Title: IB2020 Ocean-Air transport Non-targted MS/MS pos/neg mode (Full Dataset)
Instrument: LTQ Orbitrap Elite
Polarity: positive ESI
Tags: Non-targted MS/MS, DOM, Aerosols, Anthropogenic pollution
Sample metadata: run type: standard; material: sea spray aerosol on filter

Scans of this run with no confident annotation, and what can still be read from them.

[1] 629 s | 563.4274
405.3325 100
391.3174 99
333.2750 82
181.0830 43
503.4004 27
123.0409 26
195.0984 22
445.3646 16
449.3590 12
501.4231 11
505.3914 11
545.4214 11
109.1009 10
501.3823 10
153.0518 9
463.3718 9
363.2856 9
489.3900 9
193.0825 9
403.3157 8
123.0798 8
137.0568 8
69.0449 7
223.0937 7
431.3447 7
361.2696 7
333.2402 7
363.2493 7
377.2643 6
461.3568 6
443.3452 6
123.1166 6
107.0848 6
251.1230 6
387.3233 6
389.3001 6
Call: Small ions: 123.1166 C9H15+, 123.0798 C8H11O+, 109.1009 C8H13+, 107.0848 C8H11+, 69.0449 C3H5N2+. Formula: undetermined. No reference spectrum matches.

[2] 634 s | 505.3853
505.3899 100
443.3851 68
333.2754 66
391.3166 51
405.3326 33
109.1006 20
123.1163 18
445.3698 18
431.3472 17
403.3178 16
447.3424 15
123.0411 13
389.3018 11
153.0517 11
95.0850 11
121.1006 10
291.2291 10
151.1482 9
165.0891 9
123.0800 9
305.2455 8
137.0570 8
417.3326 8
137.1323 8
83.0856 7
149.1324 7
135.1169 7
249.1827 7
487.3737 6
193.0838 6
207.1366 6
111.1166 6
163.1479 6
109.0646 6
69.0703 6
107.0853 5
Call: Small ions: 163.1479 C12H19+, 151.1482 C11H19+, 149.1324 C11H17+, 137.1323 C10H17+, 135.1169 C10H15+, 123.1163 C9H15+, 123.0800 C8H11O+, 121.1006 C9H13+, 111.1166 C8H15+, 109.1006 C8H13+, 109.0646 C7H9O+, 107.0853 C8H11+, 95.0850 C7H11+, 83.0856 C6H11+, 69.0703 C5H9+. Formula: undetermined. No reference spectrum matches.

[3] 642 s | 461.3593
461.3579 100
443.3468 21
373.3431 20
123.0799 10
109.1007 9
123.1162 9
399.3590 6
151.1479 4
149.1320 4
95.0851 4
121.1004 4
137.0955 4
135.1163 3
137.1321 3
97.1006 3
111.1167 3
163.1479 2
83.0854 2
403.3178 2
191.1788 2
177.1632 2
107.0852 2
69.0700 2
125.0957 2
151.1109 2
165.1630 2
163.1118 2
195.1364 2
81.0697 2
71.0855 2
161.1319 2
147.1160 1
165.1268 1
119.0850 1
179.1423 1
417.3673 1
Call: Precursor loses H2O to 443.3468. Small ions: 165.1630 C12H21+, 165.1268 C11H17O+, 163.1479 C12H19+, 163.1118 C11H15O+, 161.1319 C12H17+, 151.1479 C11H19+, 151.1109 C10H15O+, 149.1320 C11H17+, 147.1160 C11H15+, 137.1321 C10H17+, 137.0955 C9H13O+, 135.1163 C10H15+, 125.0957 C8H13O+, 123.1162 C9H15+, 123.0799 C8H11O+, 121.1004 C9H13+, 119.0850 C9H11+, 111.1167 C8H15+, 109.1007 C8H13+, 107.0852 C8H11+, 97.1006 C7H13+, 95.0851 C7H11+, 83.0854 C6H11+, 81.0697 C6H9+, 71.0855 C5H11+, 69.0700 C5H9+. Ranked ion formulas (unconfirmed): C27H50NaO4+ (score 0.37, explains 100%). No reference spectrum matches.

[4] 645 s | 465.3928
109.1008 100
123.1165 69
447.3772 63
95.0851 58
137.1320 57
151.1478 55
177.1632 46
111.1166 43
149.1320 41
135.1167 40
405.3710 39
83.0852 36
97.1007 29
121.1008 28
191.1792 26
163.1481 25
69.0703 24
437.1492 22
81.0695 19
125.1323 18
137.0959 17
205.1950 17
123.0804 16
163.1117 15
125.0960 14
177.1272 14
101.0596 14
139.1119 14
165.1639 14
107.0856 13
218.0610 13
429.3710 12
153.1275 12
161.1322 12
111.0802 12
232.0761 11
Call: Best ion formula, uncertain: C29H53O4+.
Assigned peaks: 69.0703: C5H9+ | 81.0695: C6H9+ | 83.0852: C6H11+ | 95.0851: C7H11+ | 97.1007: C7H13+ | 101.0596: C5H9O2+ | 107.0856: C8H11+ | 109.1008: C8H13+ | 111.0802: C7H11O+ | 111.1166: C8H15+ | 121.1008: C9H13+ | 123.0804: C8H11O+ | 123.1165: C9H15+ | 125.0960: C8H13O+ | 125.1323: C9H17+ | 135.1167: C10H15+ | 137.0959: C9H13O+ | 137.1320: C10H17+ | 139.1119: C9H15O+ | 149.1320: C11H17+ | 151.1478: C11H19+ | 153.1275: C10H17O+ | 161.1322: C12H17+ | 163.1117: C11H15O+ | 163.1481: C12H19+ | 165.1639: C12H21+ | 177.1272: C12H17O+ | 177.1632: C13H21+ | 191.1792: C14H23+ | 205.1950: C15H25+ | 405.3710: C27H49O2+ (C2H4O2 lost) | 429.3710: C29H49O2+ (2 H2O lost)

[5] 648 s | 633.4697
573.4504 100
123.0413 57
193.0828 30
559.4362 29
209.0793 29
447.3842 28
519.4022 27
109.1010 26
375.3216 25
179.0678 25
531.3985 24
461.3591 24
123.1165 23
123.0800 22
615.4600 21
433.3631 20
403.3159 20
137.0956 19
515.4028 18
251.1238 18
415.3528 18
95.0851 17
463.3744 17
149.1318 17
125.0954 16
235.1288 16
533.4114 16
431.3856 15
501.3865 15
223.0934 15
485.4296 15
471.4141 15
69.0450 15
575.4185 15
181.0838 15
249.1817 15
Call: Precursor loses H2O to 615.4600. Small ions: 149.1318 C11H17+, 137.0956 C9H13O+, 125.0954 C8H13O+, 123.1165 C9H15+, 123.0800 C8H11O+, 109.1010 C8H13+, 95.0851 C7H11+, 69.0450 C3H5N2+. Formula: undetermined. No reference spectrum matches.

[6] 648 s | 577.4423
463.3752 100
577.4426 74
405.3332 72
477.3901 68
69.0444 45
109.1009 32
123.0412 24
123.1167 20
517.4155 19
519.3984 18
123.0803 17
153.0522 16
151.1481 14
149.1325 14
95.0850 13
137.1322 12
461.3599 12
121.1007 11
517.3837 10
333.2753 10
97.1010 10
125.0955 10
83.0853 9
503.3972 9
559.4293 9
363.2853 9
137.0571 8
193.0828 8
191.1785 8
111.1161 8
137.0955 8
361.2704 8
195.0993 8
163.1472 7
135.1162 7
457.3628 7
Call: Best ion formula, uncertain: C33H62NaO6+.
Assigned peaks: 83.0853: C6H11+ | 95.0850: C7H11+ | 97.1010: C7H13+ | 109.1009: C8H13+ | 111.1161: C8H15+ | 121.1007: C9H13+ | 123.0803: C8H11O+ | 123.1167: C9H15+ | 125.0955: C8H13O+ | 135.1162: C10H15+ | 137.0571: C6H10NaO2+ | 137.0955: C9H13O+ | 137.1322: C10H17+ | 149.1325: C11H17+ | 151.1481: C11H19+ | 153.0522: C6H10NaO3+ | 163.1472: C12H19+ | 191.1785: C14H23+ | 193.0828: C9H14NaO3+ | 195.0993: C9H16NaO3+ | 333.2753: C20H38NaO2+ | 361.2704: C21H38NaO3+ | 363.2853: C21H40NaO3+ | 457.3628: C28H50NaO3+ | 461.3599: C27H50NaO4+ | 517.3837: C30H54NaO5+ (C3H8O lost) | 519.3984: C30H56NaO5+ (C3H6O lost) | 559.4293: C33H60NaO5+ (H2O lost) | 577.4426: C33H62NaO6+ precursor

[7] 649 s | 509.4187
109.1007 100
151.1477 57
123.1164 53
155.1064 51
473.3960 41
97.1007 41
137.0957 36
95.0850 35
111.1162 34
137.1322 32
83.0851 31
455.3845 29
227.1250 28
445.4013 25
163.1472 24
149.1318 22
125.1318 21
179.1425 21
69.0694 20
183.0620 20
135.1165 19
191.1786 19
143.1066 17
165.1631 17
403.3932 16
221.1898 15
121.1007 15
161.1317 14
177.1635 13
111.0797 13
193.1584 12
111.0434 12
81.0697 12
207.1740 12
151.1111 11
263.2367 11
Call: Best ion formula, uncertain: C31H57O5+.
Assigned peaks: 69.0694: C5H9+ | 81.0697: C6H9+ | 83.0851: C6H11+ | 95.0850: C7H11+ | 97.1007: C7H13+ | 109.1007: C8H13+ | 111.0434: C6H7O2+ | 111.0797: C7H11O+ | 111.1162: C8H15+ | 121.1007: C9H13+ | 123.1164: C9H15+ | 125.1318: C9H17+ | 135.1165: C10H15+ | 137.0957: C9H13O+ | 137.1322: C10H17+ | 143.1066: C8H15O2+ | 149.1318: C11H17+ | 151.1111: C10H15O+ | 151.1477: C11H19+ | 155.1064: C9H15O2+ | 161.1317: C12H17+ | 163.1472: C12H19+ | 165.1631: C12H21+ | 177.1635: C13H21+ | 179.1425: C12H19O+ | 191.1786: C14H23+ | 193.1584: C13H21O+ | 207.1740: C14H23O+ | 221.1898: C15H25O+ | 263.2367: C18H31O+ | 403.3932: C28H51O+ | 445.4013: C30H53O2+ (CH2O2 + H2O lost) | 473.3960: C31H53O3+ (2 H2O lost)

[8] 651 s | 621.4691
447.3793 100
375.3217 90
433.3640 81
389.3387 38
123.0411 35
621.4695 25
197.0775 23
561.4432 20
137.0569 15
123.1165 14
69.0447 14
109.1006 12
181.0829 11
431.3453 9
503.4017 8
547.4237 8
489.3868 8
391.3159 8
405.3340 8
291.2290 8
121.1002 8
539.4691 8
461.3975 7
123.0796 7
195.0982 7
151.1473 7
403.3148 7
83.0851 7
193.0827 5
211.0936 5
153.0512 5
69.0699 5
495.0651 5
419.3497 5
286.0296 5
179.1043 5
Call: Small ions: 151.1473 C11H19+, 123.1165 C9H15+, 121.1002 C9H13+, 109.1006 C8H13+, 83.0851 C6H11+, 69.0699 C5H9+, 69.0447 C3H5N2+. Formula: undetermined. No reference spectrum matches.

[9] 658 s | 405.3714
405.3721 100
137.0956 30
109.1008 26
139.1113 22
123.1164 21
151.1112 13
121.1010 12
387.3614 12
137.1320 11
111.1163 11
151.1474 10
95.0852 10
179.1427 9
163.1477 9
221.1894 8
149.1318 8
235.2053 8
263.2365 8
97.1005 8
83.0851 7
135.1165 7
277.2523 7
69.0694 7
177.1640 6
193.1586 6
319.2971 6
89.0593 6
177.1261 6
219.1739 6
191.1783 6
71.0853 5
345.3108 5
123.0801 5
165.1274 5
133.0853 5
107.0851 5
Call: Best ion formula, uncertain: C27H49O2+.
Assigned peaks: 69.0694: C5H9+ | 71.0853: C5H11+ | 83.0851: C6H11+ | 95.0852: C7H11+ | 97.1005: C7H13+ | 107.0851: C8H11+ | 109.1008: C8H13+ | 111.1163: C8H15+ | 121.1010: C9H13+ | 123.0801: C8H11O+ | 123.1164: C9H15+ | 135.1165: C10H15+ | 137.0956: C9H13O+ | 137.1320: C10H17+ | 139.1113: C9H15O+ | 149.1318: C11H17+ | 151.1112: C10H15O+ | 151.1474: C11H19+ | 163.1477: C12H19+ | 165.1274: C11H17O+ | 177.1261: C12H17O+ | 177.1640: C13H21+ | 179.1427: C12H19O+ | 191.1783: C14H23+ | 193.1586: C13H21O+ | 219.1739: C15H23O+ | 221.1894: C15H25O+ | 235.2053: C16H27O+ | 263.2365: C18H31O+ | 277.2523: C19H33O+ | 319.2971: C22H39O+ (C5H10O lost) | 387.3614: C27H47O+ (H2O lost) | 405.3721: C27H49O2+ precursor

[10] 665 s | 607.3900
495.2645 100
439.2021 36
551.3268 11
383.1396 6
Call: Likely formula C38H55O4P ([M+H]+, ion C38H56O4P+).
Assigned peaks: 383.1396: C22H24O4P+ | 439.2021: C26H32O4P+ | 495.2645: C30H40O4P+ | 551.3268: C34H48O4P+ (C4H8 lost)
Ranked candidates for C38H55O4P [M+H]+: 0.16 CC(C)(C)c1ccc(OP(=O)(Oc2ccc(C(C)(C)C)cc2C(C)(C)C)Oc2ccc(C(C)(C)C)cc2C(C)(C)C)cc1 (in silico) | 0.04 (2-tert-butylphenyl) bis(2,4-ditert-butylphenyl) phosphate, CC(C)(C)c1ccc(OP(=O)(Oc2ccccc2C(C)(C)C)Oc2ccc(C(C)(C)C)cc2C(C)(C)C)c(C(C)(C)C)c1 | 0.80 not listed

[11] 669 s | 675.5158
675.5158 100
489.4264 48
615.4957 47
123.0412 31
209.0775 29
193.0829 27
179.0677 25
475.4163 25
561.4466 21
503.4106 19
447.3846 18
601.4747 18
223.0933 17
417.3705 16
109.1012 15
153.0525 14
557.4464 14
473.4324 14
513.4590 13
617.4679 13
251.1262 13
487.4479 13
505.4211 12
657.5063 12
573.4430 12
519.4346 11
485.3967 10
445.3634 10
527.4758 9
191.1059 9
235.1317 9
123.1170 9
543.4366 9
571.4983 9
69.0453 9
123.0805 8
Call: Precursor loses H2O to 657.5063, C2H4O2 to 615.4957. Small ions: 123.1170 C9H15+, 123.0805 C8H11O+, 109.1012 C8H13+. Formula: undetermined. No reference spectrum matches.

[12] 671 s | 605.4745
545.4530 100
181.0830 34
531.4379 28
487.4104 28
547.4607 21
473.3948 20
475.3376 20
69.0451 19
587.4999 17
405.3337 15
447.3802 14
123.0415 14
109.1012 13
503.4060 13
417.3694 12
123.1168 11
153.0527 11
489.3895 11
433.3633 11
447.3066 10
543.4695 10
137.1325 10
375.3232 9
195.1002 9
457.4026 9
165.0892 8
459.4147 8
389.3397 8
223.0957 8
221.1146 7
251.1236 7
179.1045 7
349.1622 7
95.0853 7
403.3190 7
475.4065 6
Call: Precursor loses C2H4O2 to 545.4530. Small ions: 137.1325 C10H17+, 123.1168 C9H15+, 109.1012 C8H13+, 95.0853 C7H11+, 69.0451 C3H5N2+. Formula: undetermined. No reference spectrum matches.

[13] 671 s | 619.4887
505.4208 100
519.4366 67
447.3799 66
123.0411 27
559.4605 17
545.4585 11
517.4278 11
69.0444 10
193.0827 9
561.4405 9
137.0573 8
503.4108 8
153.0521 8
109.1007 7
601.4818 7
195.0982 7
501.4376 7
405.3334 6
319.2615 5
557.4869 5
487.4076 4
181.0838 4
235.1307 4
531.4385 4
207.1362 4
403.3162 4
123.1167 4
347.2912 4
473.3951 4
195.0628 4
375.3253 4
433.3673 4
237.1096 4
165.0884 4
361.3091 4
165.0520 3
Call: Small ions: 109.1007 C8H13+, 69.0444 C3H5N2+. Formula: undetermined. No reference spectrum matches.

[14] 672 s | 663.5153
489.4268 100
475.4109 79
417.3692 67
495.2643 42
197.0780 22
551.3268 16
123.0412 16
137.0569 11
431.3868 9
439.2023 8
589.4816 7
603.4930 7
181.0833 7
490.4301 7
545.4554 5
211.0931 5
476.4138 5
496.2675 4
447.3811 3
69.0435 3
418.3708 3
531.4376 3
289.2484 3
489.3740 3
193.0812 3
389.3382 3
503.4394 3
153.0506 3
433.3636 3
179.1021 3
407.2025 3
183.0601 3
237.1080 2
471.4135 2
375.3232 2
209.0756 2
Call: Ranked ion formulas (unconfirmed): C38H72NaO7+ (score 0.14, explains 72%). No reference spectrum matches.

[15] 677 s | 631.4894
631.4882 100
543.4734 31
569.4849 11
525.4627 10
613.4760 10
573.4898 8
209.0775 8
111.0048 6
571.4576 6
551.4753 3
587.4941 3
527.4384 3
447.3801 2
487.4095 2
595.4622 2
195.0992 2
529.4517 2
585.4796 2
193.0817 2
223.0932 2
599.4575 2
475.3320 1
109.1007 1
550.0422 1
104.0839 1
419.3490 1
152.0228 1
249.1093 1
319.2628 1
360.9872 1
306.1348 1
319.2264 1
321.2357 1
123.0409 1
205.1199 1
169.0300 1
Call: Likely formula C37H68O6 ([M+Na]+, ion C37H68NaO6+).
Assigned peaks: 111.0048: C3H4NaO3+ | 195.0992: C9H16NaO3+ | 209.0775: C9H14NaO4+ | 223.0932: C10H16NaO4+ | 487.4095: C30H56NaO3+ | 613.4760: C37H66NaO5+ (H2O lost) | 631.4882: C37H68NaO6+ precursor
